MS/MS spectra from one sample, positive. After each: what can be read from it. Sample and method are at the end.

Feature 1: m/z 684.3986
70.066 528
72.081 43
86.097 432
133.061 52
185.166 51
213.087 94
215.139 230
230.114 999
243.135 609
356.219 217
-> By mass alone: 86.097 C5H12N+, 70.066 C4H8N+. Possible markers: 86.097 (leucine or isoleucine immonium), 70.066 (proline immonium). Observed at 54 s.

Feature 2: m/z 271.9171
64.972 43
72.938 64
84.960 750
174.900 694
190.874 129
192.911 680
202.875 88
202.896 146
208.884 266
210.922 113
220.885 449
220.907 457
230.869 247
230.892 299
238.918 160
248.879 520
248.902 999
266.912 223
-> Reads as inorganic or metal-containing ion. (p = 0.80). Observed at 856 s.

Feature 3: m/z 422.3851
70.957 58
71.883 72
72.033 69
89.060 398
94.004 72
120.849 69
133.086 244
176.799 80
195.123 999 C8H19O5+
233.224 78
276.905 71
-> [M+NH4]+ of C23H48O5; a weak lead is 2-[2-[2-(2-pentadecoxyethoxy)ethoxy]ethoxy]ethanol, CCCCCCCCCCCCCCCOCCOCCOCCOCCO or something close to it. Likely class: Organooxygen compounds. This scan alone may not settle the call. (p = 0.52). Observed at 710 s.
Ranked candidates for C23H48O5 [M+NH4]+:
- 2-[2-[2-(2-pentadecoxyethoxy)ethoxy]ethoxy]ethanol, CCCCCCCCCCCCCCCOCCOCCOCCOCCO (52%)
- other (48%)

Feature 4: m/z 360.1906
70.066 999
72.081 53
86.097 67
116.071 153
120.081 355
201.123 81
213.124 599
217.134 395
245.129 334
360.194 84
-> By mass alone: 120.081 C8H10N+, 116.071 C5H10NO2+, 86.097 C5H12N+, 70.066 C4H8N+. Possible markers: 120.081 (phenylalanine immonium), 70.066 (proline immonium). Observed at 279 s.

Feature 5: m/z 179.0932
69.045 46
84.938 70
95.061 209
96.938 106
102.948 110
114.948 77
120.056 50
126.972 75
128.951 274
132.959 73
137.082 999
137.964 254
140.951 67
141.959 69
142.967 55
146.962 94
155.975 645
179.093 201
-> Ion formula C8H11N4O+; adduct and structure open. This scan alone may not settle the call. Observed at 39 s.

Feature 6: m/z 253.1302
70.066 77 C4H8N+
84.081 46 C5H10N+
110.071 999 C5H8N3+
116.071 132 C5H10NO2+
129.102 41 C6H13N2O+
138.067 53 C6H8N3O+
156.077 161 C6H10N3O2+ (loss of C5H7NO)
235.119 637 C11H15N4O2+ (loss of H2O)
253.131 140 precursor
-> [M+H]+ of C11H16N4O3; a weak lead is Histidylproline, NC(Cc1c[nH]cn1)C(=O)N1CCCC1C(=O)O or something close to it. Likely class: Carboxylic acids and derivatives. (p = 0.54). Observed at 45 s.
Ranked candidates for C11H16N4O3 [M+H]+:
- Histidylproline, NC(Cc1c[nH]cn1)C(=O)N1CCCC1C(=O)O (54%)
- Pro-His, O=C(O)C(Cc1cnc[nH]1)NC(=O)C1CCCN1 (3%)
- other (43%)

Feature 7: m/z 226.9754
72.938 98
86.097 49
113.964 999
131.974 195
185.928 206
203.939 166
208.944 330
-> Reads as inorganic or metal-containing ion. (p = 0.80). Observed at 39 s.

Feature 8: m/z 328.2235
70.066 468 C4H8N+
72.081 380 C4H10N+
84.081 112 C5H10N+
86.097 490 C5H12N+
110.071 87 C5H8N3+
116.071 999 C5H10NO2+
169.134 126 C9H17N2O+
183.150 41 C10H19N2O+
185.165 543 C10H21N2O+
197.129 62 C10H17N2O2+
213.160 225 C11H21N2O2+
215.140 70 C10H19N2O3+
229.155 140 C11H21N2O3+ (loss of C5H9NO)
328.223 55 precursor
-> [M+H]+ of C16H29N3O4; a weak lead is Leu-Val-Pro, CC(C)CC(N)C(=O)NC(C(=O)N1CCCC1C(=O)O)C(C)C or something close to it. (p = 0.52). Observed at 53 s.
Ranked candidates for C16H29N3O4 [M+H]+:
- Ile-Val-Pro, CCC(C)C(N)C(=O)NC(C(=O)N1CCCC1C(=O)O)C(C)C (10%)
- Val-Ile-Pro, CCC(C)C(NC(=O)C(N)C(C)C)C(=O)N1CCCC1C(=O)O (8%)
- Leu-Val-Pro, CC(C)CC(N)C(=O)NC(C(=O)N1CCCC1C(=O)O)C(C)C (6%)
- Val-Leu-Pro, CC(C)CC(NC(=O)C(N)C(C)C)C(=O)N1CCCC1C(=O)O (4%)
- other (72%)

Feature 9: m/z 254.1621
70.066 43 C4H8N+
84.045 34 C4H6NO+
84.081 30 C5H10N+
86.097 30 C5H12N+
110.071 81 C5H8N3+
167.118 46 C9H15N2O+ (loss of C2H5N3O)
194.129 130 C10H16N3O+ (loss of CH4N2O)
195.113 684 C10H15N2O2+ (loss of CH5N3)
236.123 32
237.135 55 C11H17N4O2+ (loss of NH3)
254.162 999 precursor
-> [M+H]+ of C11H19N5O2; a weak lead is Verpacamide A, NC(N)=NCCCC1NC(=O)C2CCCN2C1=O or something close to it. Likely class: Carboxylic acids and derivatives. (p = 0.59). Observed at 52 s.
Ranked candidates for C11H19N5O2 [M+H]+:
- Verpacamide A, NC(N)=NCCCC1NC(=O)C2CCCN2C1=O (59%)
- other (41%)

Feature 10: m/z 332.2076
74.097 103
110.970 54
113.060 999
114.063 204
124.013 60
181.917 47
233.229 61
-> By mass alone: 113.060 C6H9O2+, 74.097 C4H12N+. Formula candidates: C16H30NO6+ (score 0.42, explains 49%). Observed at 547 s.

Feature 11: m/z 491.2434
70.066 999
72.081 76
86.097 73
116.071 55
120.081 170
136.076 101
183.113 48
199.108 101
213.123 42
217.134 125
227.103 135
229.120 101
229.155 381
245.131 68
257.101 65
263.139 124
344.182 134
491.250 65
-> By mass alone: 136.076 C8H10NO+, 120.081 C8H10N+, 116.071 C5H10NO2+, 86.097 C5H12N+, 72.081 C4H10N+, 70.066 C4H8N+. Possible markers: 120.081 (phenylalanine immonium), 70.066 (proline immonium). Observed at 52 s.

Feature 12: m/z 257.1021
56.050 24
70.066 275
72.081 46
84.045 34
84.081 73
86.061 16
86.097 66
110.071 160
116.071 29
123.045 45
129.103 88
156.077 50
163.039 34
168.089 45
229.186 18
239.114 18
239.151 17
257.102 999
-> By mass alone: 156.077 C6H10N3O2+, 123.045 C7H7O2+, 116.071 C5H10NO2+, 110.071 C5H8N3+, 86.097 C5H12N+, 86.061 C4H8NO+, 84.081 C5H10N+, 84.045 C4H6NO+, 72.081 C4H10N+, 70.066 C4H8N+, 56.050 C3H6N+. Possible markers: 110.071 (histidine immonium), 86.097 (leucine or isoleucine immonium), 84.081 (lysine or pipecolate immonium). Observed at 48 s.

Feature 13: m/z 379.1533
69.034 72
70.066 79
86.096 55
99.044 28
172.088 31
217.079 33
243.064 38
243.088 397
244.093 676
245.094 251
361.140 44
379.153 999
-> By mass alone: 86.096 C5H12N+, 70.066 C4H8N+, 69.034 C4H5O+. Observed at 276 s.

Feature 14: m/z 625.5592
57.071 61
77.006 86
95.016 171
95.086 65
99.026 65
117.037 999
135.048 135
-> By mass alone: 95.086 C7H11+. Formula candidates: C39H77O3S+ (score 0.08, explains 90%). Observed at 721 s.

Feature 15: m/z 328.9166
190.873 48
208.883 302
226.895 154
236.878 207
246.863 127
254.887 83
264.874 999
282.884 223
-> Reads as inorganic or metal-containing ion. (p = 0.80). Observed at 856 s.

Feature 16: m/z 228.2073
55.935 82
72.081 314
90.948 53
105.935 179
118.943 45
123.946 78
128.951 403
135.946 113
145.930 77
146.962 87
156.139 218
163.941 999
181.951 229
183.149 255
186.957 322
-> Tentative composition C12H26N3O+. This scan alone may not settle the call. Some main peaks are unassigned, so the spectrum may be mixed. Observed at 362 s.

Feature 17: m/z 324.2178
62.982 138
71.086 47 C5H11+
123.988 53
149.024 999 C8H5O3+
167.034 200 C8H7O4+
203.238 51
209.943 53
-> Tentative composition C18H30NO4+. Likely class: Benzene and substituted derivatives. (p = 0.86). Observed at 662 s.
Ranked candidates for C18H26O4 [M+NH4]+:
- Dipentyl phthalate, CCCCCOC(=O)c1ccccc1C(=O)OCCCCC (10%)
- Diisopentyl phthalate, CC(C)CCOC(=O)c1ccccc1C(=O)OCCC(C)C (6%)
- 4-decoxycarbonylbenzoic acid, CCCCCCCCCCOC(=O)c1ccc(C(=O)O)cc1 (in silico) (4%)
- Decyl hydrogen phthalate, CCCCCCCCCCOC(=O)c1ccccc1C(=O)O (3%)
- other (77%)

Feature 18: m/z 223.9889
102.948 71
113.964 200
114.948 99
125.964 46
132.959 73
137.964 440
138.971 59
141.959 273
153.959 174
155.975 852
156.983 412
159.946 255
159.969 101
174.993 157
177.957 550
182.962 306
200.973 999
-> Reads as inorganic or metal-containing ion. (p = 0.80). Observed at 40 s.

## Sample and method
Source: Bacteroides ovatus
MS platform: Q Exactive
Sample: extract: methanol-water (1:1); setting: anaerobic culture; medium: diluted BHI (5x) with added chemical compounds; method: C18 reverse phase, positive mode, Q Exactive; time: 48 h
Dataset: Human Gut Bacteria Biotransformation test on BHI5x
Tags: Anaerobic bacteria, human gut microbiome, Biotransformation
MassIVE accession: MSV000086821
